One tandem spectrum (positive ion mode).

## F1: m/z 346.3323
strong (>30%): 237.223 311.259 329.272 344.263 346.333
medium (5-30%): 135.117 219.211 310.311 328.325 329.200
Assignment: Best ion formula, uncertain: C20H44NO3+. Much of the strong signal is not assigned to this ion. Elutes at 533 s.

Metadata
Sample origin: Mus musculus
Mass spectrometer: maXis
Study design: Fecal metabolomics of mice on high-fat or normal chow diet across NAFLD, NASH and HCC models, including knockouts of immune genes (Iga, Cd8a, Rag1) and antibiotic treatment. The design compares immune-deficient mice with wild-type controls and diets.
Sample: treatment: high-fat diet; health: NASH, obesity, CD8KO; genotype: Cd8a knockout; antibiotics: none; extract: ethanol-water (9:1); time: 6 months; material: feces; method: reverse phase C18, ESI positive, maXis Impact HD; strain: C57Bl/6
Project: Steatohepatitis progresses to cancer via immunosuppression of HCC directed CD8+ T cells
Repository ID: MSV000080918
